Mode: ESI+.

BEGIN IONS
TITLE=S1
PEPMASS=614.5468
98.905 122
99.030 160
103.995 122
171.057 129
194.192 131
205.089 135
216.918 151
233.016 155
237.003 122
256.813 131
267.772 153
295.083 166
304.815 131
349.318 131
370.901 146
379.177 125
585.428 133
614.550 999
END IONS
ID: Ion formula probably C38H73NNaO3+. This ion alone may not settle the call. Much of the strong signal is not assigned to this ion. Elutes at 12.7 min.

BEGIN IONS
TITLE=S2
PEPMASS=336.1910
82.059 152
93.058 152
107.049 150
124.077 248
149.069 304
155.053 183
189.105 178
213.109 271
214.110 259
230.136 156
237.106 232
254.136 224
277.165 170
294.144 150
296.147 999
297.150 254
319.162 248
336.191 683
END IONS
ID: Neutral losses: C3H6 to 294.144. Low-mass fragments fit 124.077 C7H10NO+. Elutes at 13.1 min.

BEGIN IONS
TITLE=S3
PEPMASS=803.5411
305.114 53 C18H18NaO3+
373.241 66
375.249 56 C21H36NaO4+
399.164 62
399.250 105 C23H36NaO4+
399.354 58
400.002 54
411.247 133
413.265 999 C24H38NaO4+
414.268 247
415.279 179 C24H40NaO4+
416.278 76
417.296 648 C24H42NaO4+
418.300 85
433.269 69 C27H38NaO3+
435.308 71
439.278 65
444.272 59
END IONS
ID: Ion formula probably C48H76NaO8+. Confidence 0.80. Elutes at 6.9 min.

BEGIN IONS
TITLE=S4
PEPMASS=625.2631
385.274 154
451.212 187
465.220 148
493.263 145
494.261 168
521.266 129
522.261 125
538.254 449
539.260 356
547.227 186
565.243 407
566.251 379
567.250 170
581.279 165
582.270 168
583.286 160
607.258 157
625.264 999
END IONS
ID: Ion formula probably C35H37N4O7+. A better scan would help confirm this. Elutes at 7.8 min.

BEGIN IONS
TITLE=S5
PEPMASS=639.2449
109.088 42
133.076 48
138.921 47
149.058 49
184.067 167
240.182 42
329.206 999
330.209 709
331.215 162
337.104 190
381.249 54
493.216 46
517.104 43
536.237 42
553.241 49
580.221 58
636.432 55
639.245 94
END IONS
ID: Ion formula C35H35N4O8+; adduct and structure open. A better scan would help confirm this. Elutes at 7.2 min.

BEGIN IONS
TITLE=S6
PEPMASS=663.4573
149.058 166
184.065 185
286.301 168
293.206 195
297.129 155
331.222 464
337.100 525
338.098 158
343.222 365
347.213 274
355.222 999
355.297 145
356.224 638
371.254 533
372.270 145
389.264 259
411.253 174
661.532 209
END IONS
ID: Not annotated. Elutes at 6.9 min.

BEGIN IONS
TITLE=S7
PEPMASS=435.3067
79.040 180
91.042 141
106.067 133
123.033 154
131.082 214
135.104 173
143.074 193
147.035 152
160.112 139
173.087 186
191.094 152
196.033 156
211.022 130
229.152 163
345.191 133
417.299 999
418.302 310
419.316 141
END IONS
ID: Neutral losses: H2O to 417.299. Low-mass fragments fit 160.112 C11H14N+, 79.040 C2H7O3+. Elutes at 6.9 min.

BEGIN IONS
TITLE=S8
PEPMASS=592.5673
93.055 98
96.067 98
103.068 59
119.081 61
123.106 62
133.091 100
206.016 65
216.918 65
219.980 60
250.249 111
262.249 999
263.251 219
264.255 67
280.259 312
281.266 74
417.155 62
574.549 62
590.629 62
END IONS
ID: Ion formula probably C38H74NO3+. Much of the strong signal is not assigned to this ion. Elutes at 12.7 min.

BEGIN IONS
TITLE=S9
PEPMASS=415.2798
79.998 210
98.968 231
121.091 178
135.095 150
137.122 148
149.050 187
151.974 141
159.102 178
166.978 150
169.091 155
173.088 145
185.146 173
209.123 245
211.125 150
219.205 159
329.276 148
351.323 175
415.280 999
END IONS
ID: Ion formula probably C24H40NaO4+. This ion alone may not settle the call. Much of the strong signal is not assigned to this ion. Elutes at 8.2 min.

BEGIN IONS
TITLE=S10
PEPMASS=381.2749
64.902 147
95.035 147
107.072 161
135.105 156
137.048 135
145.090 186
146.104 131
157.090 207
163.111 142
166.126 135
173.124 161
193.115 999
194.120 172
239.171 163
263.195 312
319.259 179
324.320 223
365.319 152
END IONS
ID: Low-mass fragments fit 95.035 C3H3N4+. Elutes at 8.6 min.

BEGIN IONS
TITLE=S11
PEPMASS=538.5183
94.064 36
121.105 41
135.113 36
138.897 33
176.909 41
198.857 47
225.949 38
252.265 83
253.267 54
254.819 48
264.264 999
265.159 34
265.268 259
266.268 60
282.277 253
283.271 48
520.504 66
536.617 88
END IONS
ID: Ion formula C34H68NO3+; adduct and structure open. Much of the strong signal is not assigned to this ion. Elutes at 11.0 min.

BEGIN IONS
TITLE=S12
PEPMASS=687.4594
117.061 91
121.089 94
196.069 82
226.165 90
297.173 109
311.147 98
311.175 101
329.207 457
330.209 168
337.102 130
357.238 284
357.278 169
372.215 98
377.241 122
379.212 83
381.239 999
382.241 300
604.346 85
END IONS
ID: Unassigned. Elutes at 7.3 min.

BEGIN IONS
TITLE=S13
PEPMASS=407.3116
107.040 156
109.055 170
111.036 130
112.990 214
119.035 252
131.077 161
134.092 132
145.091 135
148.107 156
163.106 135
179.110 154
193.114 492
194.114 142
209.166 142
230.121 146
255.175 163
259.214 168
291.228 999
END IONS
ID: Low-mass fragments fit 163.106 C6H15N2O3+, 148.107 C5H14N3O2+. Elutes at 9.1 min.

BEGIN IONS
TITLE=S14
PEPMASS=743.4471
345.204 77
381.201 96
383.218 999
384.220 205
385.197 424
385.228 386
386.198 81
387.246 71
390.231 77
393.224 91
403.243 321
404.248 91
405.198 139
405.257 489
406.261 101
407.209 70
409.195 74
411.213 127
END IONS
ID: Candidate ion formulas, none certain: C39H68O11P+ (100% of fragment height). Elutes at 6.0 min.

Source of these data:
Species: Porites
Instrument: maXis
Study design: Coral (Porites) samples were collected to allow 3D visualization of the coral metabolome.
Run details: material: coral tissue
Dataset: 3D Coral Metabolomics
Tags: coral
Accession: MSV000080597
